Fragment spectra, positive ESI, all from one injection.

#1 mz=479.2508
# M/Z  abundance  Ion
70.0671  0.14
84.0821  0.12
86.0986  0.27
104.0540  0.12
107.0500  0.16  C7H7O+
119.0518  0.09
120.0814  1.00
129.1029  0.18
130.0881  0.10
136.0762  0.81
144.1016  0.47  C7H14NO2+
146.0603  0.21  C9H8NO+
147.1120  0.09
157.1337  0.16  C8H17N2O+
159.0920  0.19  C10H11N2+
161.1289  0.28  C7H17N2O2+
166.0885  0.19
169.0972  0.10  C8H13N2O2+
185.1299  0.11  C9H17N2O2+
187.1087  0.58  C8H15N2O3+
187.1447  0.22  C9H19N2O2+
188.0710  0.09  C11H10NO2+
203.1152  0.09  C7H15N4O3+
207.1141  0.11  C11H15N2O2+
215.1028  0.38  C9H15N2O4+
217.0826  0.20  C8H13N2O5+
219.1129  0.10  C12H15N2O2+
231.1132  0.11  C13H15N2O2+
233.0926  0.15  C12H13N2O3+
235.1076  0.10  C12H15N2O3+
245.0777  0.29  C9H13N2O6+
250.1179  0.18
263.1390  0.22  C14H19N2O3+
271.0716  0.10
279.1715  0.10  C15H23N2O3+
292.1701  0.33  C20H22NO+
Annotation: Ion formula probably C23H35N4O7+. The call may need more than this one scan. Confidence 0.59. It comes off at 3.3 min.

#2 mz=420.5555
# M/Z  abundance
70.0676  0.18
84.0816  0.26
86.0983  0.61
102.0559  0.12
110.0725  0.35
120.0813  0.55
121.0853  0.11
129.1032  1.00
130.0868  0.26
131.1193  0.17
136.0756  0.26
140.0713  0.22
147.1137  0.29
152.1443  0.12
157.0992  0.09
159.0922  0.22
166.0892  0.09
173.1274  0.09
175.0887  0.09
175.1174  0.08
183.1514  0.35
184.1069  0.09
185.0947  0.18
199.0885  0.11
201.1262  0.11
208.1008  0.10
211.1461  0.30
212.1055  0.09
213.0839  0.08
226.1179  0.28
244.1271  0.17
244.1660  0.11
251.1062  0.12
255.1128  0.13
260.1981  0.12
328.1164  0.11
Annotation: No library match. No confident formula. Small ions: 159.0922 C10H11N2+, 152.1443 C10H18N+, 147.1137 C6H15N2O2+, 140.0713 C7H10NO2+, 130.0868 C6H12NO2+, 102.0559 C4H8NO2+, 84.0816 C5H10N+. It comes off at 3.3 min.

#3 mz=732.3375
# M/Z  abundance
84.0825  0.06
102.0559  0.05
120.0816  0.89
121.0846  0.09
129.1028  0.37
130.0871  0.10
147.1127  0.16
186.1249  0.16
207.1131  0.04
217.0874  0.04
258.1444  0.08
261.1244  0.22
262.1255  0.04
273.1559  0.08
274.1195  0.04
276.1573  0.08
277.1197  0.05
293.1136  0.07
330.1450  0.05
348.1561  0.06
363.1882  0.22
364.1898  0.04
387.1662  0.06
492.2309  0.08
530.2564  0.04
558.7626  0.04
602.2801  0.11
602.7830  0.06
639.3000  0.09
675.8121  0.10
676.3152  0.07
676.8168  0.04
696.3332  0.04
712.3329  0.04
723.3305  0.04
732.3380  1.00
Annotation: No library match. No confident formula. Small ions: 147.1127 C6H15N2O2+, 130.0871 C6H12NO2+, 102.0559 C4H8NO2+. It comes off at 3.4 min.

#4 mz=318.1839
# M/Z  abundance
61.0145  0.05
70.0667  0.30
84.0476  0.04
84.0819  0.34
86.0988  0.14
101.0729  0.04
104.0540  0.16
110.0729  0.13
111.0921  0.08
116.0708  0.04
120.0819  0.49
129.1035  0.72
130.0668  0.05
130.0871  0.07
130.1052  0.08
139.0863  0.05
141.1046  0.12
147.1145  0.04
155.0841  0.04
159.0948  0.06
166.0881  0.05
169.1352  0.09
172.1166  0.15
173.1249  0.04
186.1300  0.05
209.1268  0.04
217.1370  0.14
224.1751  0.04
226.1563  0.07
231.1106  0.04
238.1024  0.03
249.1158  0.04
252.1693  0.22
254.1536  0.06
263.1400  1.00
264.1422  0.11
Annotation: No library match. No confident formula. Small ions: 130.0871 C6H12NO2+, 111.0921 C6H11N2+, 84.0819 C5H10N+. It comes off at 3.4 min.

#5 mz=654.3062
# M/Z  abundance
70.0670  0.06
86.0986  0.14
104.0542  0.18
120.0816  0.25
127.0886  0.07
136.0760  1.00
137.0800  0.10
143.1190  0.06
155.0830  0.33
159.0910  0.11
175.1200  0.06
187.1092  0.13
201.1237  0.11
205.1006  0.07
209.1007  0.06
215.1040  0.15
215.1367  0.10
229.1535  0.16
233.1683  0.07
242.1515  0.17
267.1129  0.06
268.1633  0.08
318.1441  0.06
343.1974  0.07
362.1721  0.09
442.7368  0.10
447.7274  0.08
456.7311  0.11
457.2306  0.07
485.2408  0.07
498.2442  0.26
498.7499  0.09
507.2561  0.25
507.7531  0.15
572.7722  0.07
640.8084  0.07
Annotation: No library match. No confident formula. Small ions: 143.1190 C7H15N2O+. It comes off at 3.4 min.

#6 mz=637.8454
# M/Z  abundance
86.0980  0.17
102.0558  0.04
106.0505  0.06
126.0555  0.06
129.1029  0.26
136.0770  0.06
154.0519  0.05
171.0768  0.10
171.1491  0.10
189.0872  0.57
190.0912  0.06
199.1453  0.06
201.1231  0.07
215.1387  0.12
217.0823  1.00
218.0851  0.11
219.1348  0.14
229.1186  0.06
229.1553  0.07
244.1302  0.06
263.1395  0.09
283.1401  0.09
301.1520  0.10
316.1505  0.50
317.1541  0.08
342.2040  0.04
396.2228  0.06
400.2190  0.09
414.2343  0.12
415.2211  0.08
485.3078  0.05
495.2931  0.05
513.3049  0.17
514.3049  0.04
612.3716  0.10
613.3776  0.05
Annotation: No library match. No confident formula. Small ions: 171.0768 C7H11N2O3+, 126.0555 C6H8NO2+, 106.0505 C3H8NO3+. It comes off at 3.4 min.

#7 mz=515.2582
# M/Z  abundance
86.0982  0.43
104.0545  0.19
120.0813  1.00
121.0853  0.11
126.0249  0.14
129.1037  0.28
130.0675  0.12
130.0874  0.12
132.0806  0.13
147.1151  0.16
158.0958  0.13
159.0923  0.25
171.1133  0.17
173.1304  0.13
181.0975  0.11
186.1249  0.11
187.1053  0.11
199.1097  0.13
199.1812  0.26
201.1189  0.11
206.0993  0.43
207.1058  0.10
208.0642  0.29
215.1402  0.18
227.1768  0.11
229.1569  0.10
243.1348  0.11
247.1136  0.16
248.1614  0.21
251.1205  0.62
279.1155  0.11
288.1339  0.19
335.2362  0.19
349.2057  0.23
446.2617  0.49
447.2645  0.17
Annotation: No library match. No confident formula. Small ions: 159.0923 C10H11N2+, 132.0806 C9H10N+, 130.0874 C6H12NO2+. It comes off at 3.4 min.

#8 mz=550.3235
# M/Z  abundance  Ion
84.0442  0.10  C4H6NO+
86.0981  0.44
110.0736  0.13
120.0816  0.68
129.1032  0.16
130.0657  0.13  C9H8N+
136.0769  0.40
145.0974  0.82  C6H13N2O2+
155.0824  0.13  C7H11N2O2+
157.1358  0.15
159.0925  0.24  C10H11N2+
159.1129  0.24  C7H15N2O2+
166.0867  0.54  C9H12NO2+
173.0926  0.71  C7H13N2O3+
173.1305  0.16
185.1666  1.00
186.1686  0.15
187.1085  0.71  C8H15N2O3+
187.1447  0.11  C9H19N2O2+
195.0860  0.11
201.1246  0.13  C9H17N2O3+
213.1603  0.66  C11H21N2O2+
215.1043  0.33  C9H15N2O4+
215.1396  0.23  C10H19N2O3+
216.1003  0.12
229.1547  0.11  C11H21N2O3+
237.1259  0.39  C15H15N3+•
239.1140  0.11
245.1305  0.13  C14H17N2O2+
263.1404  0.43  C14H19N2O3+
268.1657  0.12  C13H22N3O3+
286.1411  0.25  C12H20N3O5+
286.1763  0.17  C13H24N3O4+
296.1968  0.22  C15H26N3O3+
314.2083  0.21  C15H28N3O4+
338.1673  0.13  C11H24N5O7+
Annotation: C27H44N5O7+; most likely C27H43N5O7 as [M+H]+. No structure assigned. Class: Carboxylic acids and derivatives. Confidence 0.95. It comes off at 3.4 min.
Structure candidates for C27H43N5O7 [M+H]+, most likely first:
CC(C)CC(NC(=O)C(N)C(C)C)C(=O)NC(C(=O)NC(C)C(=O)NC(Cc1ccccc1)C(=O)O)C(C)O (in silico) (0.14)
not listed (0.86)

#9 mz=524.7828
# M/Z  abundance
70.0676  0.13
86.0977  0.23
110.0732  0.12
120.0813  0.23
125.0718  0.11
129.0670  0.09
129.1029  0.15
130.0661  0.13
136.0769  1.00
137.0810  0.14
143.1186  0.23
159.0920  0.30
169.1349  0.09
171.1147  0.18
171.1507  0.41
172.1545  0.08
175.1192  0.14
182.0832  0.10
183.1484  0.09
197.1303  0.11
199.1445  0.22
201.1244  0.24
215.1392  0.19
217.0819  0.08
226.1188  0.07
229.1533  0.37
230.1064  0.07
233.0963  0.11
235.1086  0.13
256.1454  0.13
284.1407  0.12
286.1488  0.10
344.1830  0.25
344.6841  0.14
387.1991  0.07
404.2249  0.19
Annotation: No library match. No confident formula. Small ions: 171.1507 C9H19N2O+, 169.1349 C9H17N2O+, 159.0920 C10H11N2+, 143.1186 C7H15N2O+, 130.0661 C9H8N+, 125.0718 C6H9N2O+. It comes off at 3.4 min.

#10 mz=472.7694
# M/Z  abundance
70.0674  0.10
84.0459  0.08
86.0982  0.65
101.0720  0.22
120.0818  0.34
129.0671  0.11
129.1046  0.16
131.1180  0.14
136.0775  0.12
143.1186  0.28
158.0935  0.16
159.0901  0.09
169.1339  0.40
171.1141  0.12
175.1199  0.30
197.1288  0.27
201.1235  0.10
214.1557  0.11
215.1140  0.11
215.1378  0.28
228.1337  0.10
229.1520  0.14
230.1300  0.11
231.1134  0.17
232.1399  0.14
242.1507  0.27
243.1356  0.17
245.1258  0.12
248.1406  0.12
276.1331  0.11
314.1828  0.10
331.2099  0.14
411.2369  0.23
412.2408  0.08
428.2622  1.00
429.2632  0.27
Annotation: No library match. No confident formula. Small ions: 143.1186 C7H15N2O+, 101.0720 C4H9N2O+. It comes off at 3.4 min.

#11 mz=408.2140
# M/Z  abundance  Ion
84.0461  0.04
86.0980  0.10
102.0562  0.09  C4H8NO2+
103.0562  0.03
120.0817  1.00
121.0847  0.10
129.1025  0.04
130.0865  0.03
132.1028  0.10  C6H14NO2+
136.0770  0.05
147.1134  0.06  C6H15N2O2+
155.0825  0.04
173.0930  0.04
186.0914  0.04  C12H12NO+
197.1293  0.13  C10H17N2O2+
215.1393  0.06  C10H19N2O3+
243.1340  0.20  C11H19N2O4+
244.1386  0.03
249.1239  0.24  C13H17N2O3+
250.1270  0.03
260.1975  0.04
277.1197  0.05  C14H17N2O4+
Annotation: [M+H]+ of C20H29N3O6; a weak lead is Glu-Ile-Phe, CCC(C)C(NC(=O)C(N)CCC(=O)O)C(=O)NC(Cc1ccccc1)C(=O)O or something close to it. Class: Polypeptides. Confidence 0.52. It comes off at 3.4 min.
Structure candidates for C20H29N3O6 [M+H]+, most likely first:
Glu-Phe-Ile, CCC(C)C(NC(=O)C(Cc1ccccc1)NC(=O)C(N)CCC(=O)O)C(=O)O (0.10)
Glu-Ile-Phe, CCC(C)C(NC(=O)C(N)CCC(=O)O)C(=O)NC(Cc1ccccc1)C(=O)O (0.07)
not listed (0.83)

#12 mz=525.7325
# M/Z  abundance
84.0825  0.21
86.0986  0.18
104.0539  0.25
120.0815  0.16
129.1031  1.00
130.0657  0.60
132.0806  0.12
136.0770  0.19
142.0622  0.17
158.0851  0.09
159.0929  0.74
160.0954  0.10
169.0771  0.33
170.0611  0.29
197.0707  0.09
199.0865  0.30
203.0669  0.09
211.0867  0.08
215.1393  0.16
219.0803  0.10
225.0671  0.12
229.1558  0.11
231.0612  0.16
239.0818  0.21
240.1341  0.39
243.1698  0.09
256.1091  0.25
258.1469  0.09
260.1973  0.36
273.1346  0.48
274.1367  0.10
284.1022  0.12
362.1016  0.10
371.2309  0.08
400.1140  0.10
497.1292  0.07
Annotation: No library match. No confident formula. Small ions: 132.0806 C9H10N+, 130.0657 C9H8N+. It comes off at 3.5 min.

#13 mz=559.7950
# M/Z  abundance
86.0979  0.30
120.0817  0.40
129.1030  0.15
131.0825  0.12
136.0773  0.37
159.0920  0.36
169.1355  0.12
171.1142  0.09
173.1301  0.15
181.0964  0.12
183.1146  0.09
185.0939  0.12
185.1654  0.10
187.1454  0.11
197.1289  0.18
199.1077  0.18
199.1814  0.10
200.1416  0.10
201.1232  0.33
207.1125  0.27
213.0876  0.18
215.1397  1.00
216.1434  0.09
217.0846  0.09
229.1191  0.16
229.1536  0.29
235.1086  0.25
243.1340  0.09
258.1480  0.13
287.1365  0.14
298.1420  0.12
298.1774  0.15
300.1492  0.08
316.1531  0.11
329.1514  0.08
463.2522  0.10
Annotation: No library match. No confident formula. Small ions: 159.0920 C10H11N2+. It comes off at 3.5 min.

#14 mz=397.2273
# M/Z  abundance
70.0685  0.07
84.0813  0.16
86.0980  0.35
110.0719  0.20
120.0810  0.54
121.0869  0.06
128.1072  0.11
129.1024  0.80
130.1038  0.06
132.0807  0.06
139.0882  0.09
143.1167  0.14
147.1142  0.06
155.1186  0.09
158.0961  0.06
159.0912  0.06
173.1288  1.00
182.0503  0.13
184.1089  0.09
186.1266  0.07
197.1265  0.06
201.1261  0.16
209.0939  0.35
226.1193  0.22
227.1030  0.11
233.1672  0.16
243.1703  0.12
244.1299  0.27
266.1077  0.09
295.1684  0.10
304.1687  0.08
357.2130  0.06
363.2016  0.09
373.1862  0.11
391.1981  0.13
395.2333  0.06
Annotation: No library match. No confident formula. Small ions: 155.1186 C8H15N2O+, 132.0807 C9H10N+, 84.0813 C5H10N+. It comes off at 3.5 min.

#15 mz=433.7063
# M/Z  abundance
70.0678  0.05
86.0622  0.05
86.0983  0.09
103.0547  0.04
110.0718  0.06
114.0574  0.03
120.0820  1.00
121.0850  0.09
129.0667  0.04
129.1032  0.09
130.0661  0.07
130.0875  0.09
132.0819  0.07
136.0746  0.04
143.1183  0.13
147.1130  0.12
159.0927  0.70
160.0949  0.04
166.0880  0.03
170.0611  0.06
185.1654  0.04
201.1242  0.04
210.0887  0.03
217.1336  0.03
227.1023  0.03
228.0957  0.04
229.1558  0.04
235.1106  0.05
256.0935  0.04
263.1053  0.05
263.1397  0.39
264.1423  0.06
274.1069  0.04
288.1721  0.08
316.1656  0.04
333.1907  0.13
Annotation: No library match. No confident formula. Small ions: 159.0927 C10H11N2+, 147.1130 C6H15N2O2+, 132.0819 C9H10N+, 130.0875 C6H12NO2+, 130.0661 C9H8N+. It comes off at 3.5 min.

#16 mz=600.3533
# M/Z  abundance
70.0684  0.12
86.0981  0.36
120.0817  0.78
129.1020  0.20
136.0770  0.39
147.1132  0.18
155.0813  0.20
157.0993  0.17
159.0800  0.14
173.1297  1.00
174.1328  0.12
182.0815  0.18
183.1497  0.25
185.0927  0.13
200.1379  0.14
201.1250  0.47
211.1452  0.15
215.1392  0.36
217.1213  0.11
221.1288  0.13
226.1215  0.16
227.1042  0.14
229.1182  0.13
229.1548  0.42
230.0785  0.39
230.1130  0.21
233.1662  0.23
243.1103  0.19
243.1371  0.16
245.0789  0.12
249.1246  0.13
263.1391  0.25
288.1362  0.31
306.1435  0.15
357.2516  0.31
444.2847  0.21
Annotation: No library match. No confident formula. Small ions: 147.1132 C6H15N2O2+. It comes off at 3.5 min.

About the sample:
Sample origin: Mus musculus
MS platform: impact
Preparation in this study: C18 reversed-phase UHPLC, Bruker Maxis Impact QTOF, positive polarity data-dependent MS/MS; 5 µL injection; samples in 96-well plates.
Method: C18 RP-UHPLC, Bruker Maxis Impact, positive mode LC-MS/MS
Tags: GNPS, Metabolomics, mus musculus
